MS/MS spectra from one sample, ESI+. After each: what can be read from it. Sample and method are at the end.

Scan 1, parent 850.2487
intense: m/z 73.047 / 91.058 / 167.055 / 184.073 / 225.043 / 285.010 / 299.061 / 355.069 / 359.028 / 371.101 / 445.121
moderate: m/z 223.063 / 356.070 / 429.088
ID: Likely siloxane background ion. RT 6.2 min.

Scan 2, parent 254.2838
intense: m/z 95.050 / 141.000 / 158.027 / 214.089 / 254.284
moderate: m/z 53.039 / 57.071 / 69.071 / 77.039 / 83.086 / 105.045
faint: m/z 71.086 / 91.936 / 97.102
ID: Fragments with one fitting formula: 83.086 C6H11+, 69.071 C5H9+, 57.071 C4H9+, 53.039 C4H5+. No formula scored well. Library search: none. RT 5.7 min.

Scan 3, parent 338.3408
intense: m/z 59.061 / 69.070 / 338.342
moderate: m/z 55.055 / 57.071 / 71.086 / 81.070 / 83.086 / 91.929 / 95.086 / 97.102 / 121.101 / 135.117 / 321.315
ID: The ion is C22H44NO+. RT 5.7 min.
Peaks: 55.055 C4H7+; 57.071 C4H9+; 69.070 C5H9+; 71.086 C5H11+; 81.070 C6H9+; 83.086 C6H11+; 95.086 C7H11+; 97.102 C7H13+; 121.101 C9H13+; 135.117 C10H15+; 321.315 C22H41O+ (NH3 lost); 338.342 C22H44NO+ precursor

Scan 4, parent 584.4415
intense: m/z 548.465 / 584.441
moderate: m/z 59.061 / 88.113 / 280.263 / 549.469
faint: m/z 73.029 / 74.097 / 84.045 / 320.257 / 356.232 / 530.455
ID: Fragments with one fitting formula: 88.113 C5H14N+, 74.097 C4H12N+, 59.061 C2H7N2+. No formula scored well. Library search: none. RT 6.1 min.

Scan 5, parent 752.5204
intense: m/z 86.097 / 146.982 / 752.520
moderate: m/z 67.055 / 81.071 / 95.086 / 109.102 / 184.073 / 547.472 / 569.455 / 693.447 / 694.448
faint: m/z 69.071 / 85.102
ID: Ion C40H76NNaO8P+, likely [M+Na]+ of C40H76NO8P; structure open. Class: Glycerophospholipids. RT 6.0 min.
Peaks: 67.055 C5H7+; 81.071 C6H9+; 86.097 C5H12N+; 95.086 C7H11+; 109.102 C8H13+; 146.982 C2H5NaO4P+; 693.447 C37H67NaO8P+ (C3H9N lost); 752.520 C40H76NNaO8P+ precursor

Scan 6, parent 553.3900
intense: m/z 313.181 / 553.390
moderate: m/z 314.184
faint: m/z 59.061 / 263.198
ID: Ion C30H58NaO5S+, likely [M+Na]+ of C30H58O5S; structure open. RT 5.9 min.
Peaks: 263.198 C15H28NaO2+; 313.181 C15H30NaO3S+; 553.390 C30H58NaO5S+ precursor
Possible structures for C30H58O5S [M+Na]+ (probability): 0.37 Didodecyl 3,3'-sulphinylbispropionate, CCCCCCCCCCCCOC(=O)CC[S+]([O-])CCC(=O)OCCCCCCCCCCCC; 0.63 none of these

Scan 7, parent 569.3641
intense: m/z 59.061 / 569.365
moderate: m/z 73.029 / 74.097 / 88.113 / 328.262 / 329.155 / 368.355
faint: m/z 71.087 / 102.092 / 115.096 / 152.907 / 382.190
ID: Best ion formula, uncertain: C30H58KO5S+. Another ion of the same compound would help confirm this. Some main peaks are unassigned, so the spectrum may be mixed. RT 5.9 min.

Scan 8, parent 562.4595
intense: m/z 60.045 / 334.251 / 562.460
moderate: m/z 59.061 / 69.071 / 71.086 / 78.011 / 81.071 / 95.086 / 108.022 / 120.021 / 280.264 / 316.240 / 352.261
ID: Fragments with one fitting formula: 95.086 C7H11+, 81.071 C6H9+, 71.086 C5H11+, 69.071 C5H9+, 60.045 C2H6NO+, 59.061 C2H7N2+. Ranked ion formulas (unconfirmed): C31H65NO5P+ 0.40. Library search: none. RT 5.7 min.

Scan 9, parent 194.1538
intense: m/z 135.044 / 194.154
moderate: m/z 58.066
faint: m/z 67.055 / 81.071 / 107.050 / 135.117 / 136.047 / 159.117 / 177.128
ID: Ion C12H20NO+, likely [M+H]+ of C12H19NO; structure open. RT 5.7 min.

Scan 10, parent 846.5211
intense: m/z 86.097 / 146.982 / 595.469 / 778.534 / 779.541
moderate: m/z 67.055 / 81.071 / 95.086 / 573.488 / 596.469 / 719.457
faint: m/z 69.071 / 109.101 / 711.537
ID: Fragments with one fitting formula: 95.086 C7H11+, 86.097 C5H12N+, 81.071 C6H9+, 67.055 C5H7+. No formula scored well. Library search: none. RT 6.2 min.

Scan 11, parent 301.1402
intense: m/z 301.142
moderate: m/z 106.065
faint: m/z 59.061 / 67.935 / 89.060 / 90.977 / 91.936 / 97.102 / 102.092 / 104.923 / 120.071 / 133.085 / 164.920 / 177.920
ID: Fragments with one fitting formula: 106.065 C7H8N+, 97.102 C7H13+, 89.060 C4H9O2+, 59.061 C2H7N2+. Often a marker: 89.060 (polyethylene glycol unit); isomers are possible. No formula scored well. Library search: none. RT 6.2 min.

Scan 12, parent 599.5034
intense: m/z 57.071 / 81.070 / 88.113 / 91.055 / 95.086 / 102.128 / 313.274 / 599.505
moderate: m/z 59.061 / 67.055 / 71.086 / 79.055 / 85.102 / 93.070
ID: Best ion formula, uncertain: C39H67O4+. RT 5.9 min.
Peaks: 57.071 C4H9+; 67.055 C5H7+; 71.086 C5H11+; 79.055 C6H7+; 81.070 C6H9+; 85.102 C6H13+; 91.055 C7H7+; 93.070 C7H9+; 95.086 C7H11+; 313.274 C19H37O3+; 599.505 C39H67O4+ precursor

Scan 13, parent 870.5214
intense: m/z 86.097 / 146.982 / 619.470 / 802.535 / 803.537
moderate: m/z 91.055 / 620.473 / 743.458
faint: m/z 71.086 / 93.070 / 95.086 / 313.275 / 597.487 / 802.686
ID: Fragments with one fitting formula: 91.055 C7H7+, 86.097 C5H12N+. Often a marker: 86.097 (leucine or isoleucine immonium); isomers are possible. No formula scored well. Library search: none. RT 6.2 min.

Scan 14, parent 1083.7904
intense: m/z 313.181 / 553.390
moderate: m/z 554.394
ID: The ion is C60H116NaO10S2+. Another ion of the same compound would help confirm this. Some main peaks are unassigned, so the spectrum may be mixed. RT 5.9 min.

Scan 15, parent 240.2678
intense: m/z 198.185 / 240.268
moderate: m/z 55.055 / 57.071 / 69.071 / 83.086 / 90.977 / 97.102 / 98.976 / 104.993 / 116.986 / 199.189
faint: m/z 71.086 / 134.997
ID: The ion is C16H34N+. This scan alone may not settle the call. RT 6.2 min.

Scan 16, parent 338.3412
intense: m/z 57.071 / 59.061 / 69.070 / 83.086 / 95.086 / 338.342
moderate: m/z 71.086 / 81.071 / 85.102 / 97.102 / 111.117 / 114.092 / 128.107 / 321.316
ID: Ion C22H44NO+, likely [M+H]+ of C22H43NO; structure open. RT 6.3 min.
Peaks: 57.071 C4H9+; 69.070 C5H9+; 71.086 C5H11+; 81.071 C6H9+; 83.086 C6H11+; 85.102 C6H13+; 95.086 C7H11+; 97.102 C7H13+; 111.117 C8H15+; 114.092 C6H12NO+; 128.107 C7H14NO+; 321.316 C22H41O+ (NH3 lost); 338.342 C22H44NO+ precursor

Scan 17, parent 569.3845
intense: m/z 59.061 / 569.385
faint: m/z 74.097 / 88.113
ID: The ion is C30H58NaO6S+. Another ion of the same compound would help confirm this. RT 6.0 min.

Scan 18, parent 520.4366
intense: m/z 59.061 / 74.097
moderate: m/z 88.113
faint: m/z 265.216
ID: Fragments with one fitting formula: 88.113 C5H14N+, 74.097 C4H12N+, 59.061 C2H7N2+. No formula scored well. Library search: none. RT 5.7 min.

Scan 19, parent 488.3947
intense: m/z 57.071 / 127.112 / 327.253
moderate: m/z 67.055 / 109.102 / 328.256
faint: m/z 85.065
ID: Best ion formula, uncertain: C27H54NO6+. RT 6.1 min.
Peaks: 57.071 C4H9+; 67.055 C5H7+; 109.102 C8H13+; 127.112 C8H15O+; 327.253 C19H35O4+

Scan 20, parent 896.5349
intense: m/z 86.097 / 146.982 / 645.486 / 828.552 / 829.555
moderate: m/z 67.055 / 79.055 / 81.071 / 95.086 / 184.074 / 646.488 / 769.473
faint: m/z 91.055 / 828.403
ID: Fragments with one fitting formula: 95.086 C7H11+, 86.097 C5H12N+, 81.071 C6H9+, 79.055 C6H7+, 67.055 C5H7+. No formula scored well. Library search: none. RT 6.2 min.

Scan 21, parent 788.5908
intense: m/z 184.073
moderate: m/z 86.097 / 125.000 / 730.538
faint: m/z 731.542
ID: Best ion formula, uncertain: C42H83N3O8P+. RT 6.0 min.
Peaks: 86.097 C5H12N+; 125.000 C2H6O4P+; 730.538 C40H77NO8P+ (C2H6N2 lost)

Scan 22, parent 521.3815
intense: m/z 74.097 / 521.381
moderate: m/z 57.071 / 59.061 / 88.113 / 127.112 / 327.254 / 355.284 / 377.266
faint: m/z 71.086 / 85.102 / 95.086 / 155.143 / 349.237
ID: The ion is C29H54NaO6+. RT 5.8 min.
Peaks: 57.071 C4H9+; 71.086 C5H11+; 85.102 C6H13+; 95.086 C7H11+; 127.112 C8H15O+; 155.143 C10H19O+; 349.237 C19H34NaO4+; 377.266 C21H38NaO4+; 521.381 C29H54NaO6+ precursor

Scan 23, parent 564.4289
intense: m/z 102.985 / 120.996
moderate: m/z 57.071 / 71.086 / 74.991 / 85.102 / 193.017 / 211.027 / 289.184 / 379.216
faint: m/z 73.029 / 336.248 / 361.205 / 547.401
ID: Tentatively Propanoic acid, 3,3'-sulfonylbis-, didodecyl ester, CCCCCCCCCCCCOC(=O)CCS(=O)(=O)CCC(=O)OCCCCCCCCCCCC or a related isomer (C30H58O6S, [M+NH4]+). RT 6.0 min.
Peaks: 57.071 C4H9+; 71.086 C5H11+; 73.029 C3H5O2+; 74.991 C2H3OS+; 85.102 C6H13+; 102.985 C3H3O2S+; 120.996 C3H5O3S+; 289.184 C15H29O3S+; 379.216 C18H35O6S+
Possible structures for C30H58O6S [M+NH4]+ (probability): 0.51 Propanoic acid, 3,3'-sulfonylbis-, didodecyl ester, CCCCCCCCCCCCOC(=O)CCS(=O)(=O)CCC(=O)OCCCCCCCCCCCC; 0.04 CC(C)CCCCCCCCCOC(=O)CCS(=O)(=O)CCC(=O)OCCCCCCCCCC(C)C (in silico); 0.45 none of these

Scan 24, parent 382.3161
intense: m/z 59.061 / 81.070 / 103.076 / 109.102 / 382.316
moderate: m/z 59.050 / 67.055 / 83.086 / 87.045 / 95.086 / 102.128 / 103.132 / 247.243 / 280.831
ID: Fragments with one fitting formula: 109.102 C8H13+, 102.128 C6H16N+, 95.086 C7H11+, 87.045 C4H7O2+, 83.086 C6H11+, 81.070 C6H9+, 67.055 C5H7+, 59.061 C2H7N2+, 59.050 C3H7O+. No formula scored well. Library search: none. RT 5.7 min.

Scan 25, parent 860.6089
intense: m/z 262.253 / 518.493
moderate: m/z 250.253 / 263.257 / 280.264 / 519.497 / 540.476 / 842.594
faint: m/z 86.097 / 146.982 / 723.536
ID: A weak lead: Hex2Cer 34:2;O2, C46H85NO13, [M+H]+. RT 5.7 min.
Peaks: 86.097 C5H12N+; 250.253 C17H32N+; 262.253 C18H32N+; 280.264 C18H34NO+; 518.493 C34H64NO2+

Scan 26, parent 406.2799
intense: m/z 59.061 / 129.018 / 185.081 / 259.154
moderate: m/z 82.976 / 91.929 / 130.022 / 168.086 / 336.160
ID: Tentatively CCCCCCOC(=O)C(O)(CC(=O)OCCCC)CC(=O)OCCCC or a related isomer (C20H36O7, [M+NH4]+). RT 6.1 min.
Peaks: 129.018 C5H5O4+; 185.081 C9H13O4+; 259.154 C13H23O5+
Possible structures for C20H36O7 [M+NH4]+ (probability): 0.05 CCCCCCOC(=O)C(O)(CC(=O)OCCCC)CC(=O)OCCCC; 0.05 tributyl 2-ethoxypropane-1,2,3-tricarboxylate, CCCCOC(=O)CC(CC(=O)OCCCC)(OCC)C(=O)OCCCC; 0.90 none of these

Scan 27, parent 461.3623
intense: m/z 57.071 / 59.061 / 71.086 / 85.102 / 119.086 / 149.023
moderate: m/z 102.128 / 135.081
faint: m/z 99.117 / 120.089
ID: The ion is C29H49O4+. RT 5.7 min.
Peaks: 57.071 C4H9+; 71.086 C5H11+; 85.102 C6H13+; 99.117 C7H15+; 119.086 C9H11+; 135.081 C9H11O+; 149.023 C8H5O3+

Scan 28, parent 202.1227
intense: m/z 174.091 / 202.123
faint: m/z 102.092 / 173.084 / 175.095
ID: [M+H]+ of C13H15NO; best candidate, uncertain: 6-ethoxy-2,4-dimethylquinoline, CCOc1ccc2nc(C)cc(C)c2c1. RT 6.0 min.
Peaks: 174.091 C11H12NO+ (C2H4 lost); 202.123 C13H16NO+ precursor
Possible structures for C13H15NO [M+H]+ (probability): 0.66 6-ethoxy-2,4-dimethylquinoline, CCOc1ccc2nc(C)cc(C)c2c1; 0.34 none of these

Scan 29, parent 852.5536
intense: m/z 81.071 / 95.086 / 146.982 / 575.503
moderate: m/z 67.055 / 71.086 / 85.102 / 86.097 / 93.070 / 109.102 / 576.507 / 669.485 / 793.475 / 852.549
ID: Best ion formula, uncertain: C43H83NO13P+. This scan alone may not settle the call. RT 6.0 min.
Peaks: 67.055 C5H7+; 71.086 C5H11+; 81.071 C6H9+; 85.102 C6H13+; 93.070 C7H9+; 95.086 C7H11+; 109.102 C8H13+; 575.503 C37H67O4+

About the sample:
Sample origin: Homo sapiens
Extract: chloroform/methanol (2:1)
Material: plasma
Study: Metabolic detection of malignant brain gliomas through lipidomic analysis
Tags: Malignant brain gliomas, Lipidomics
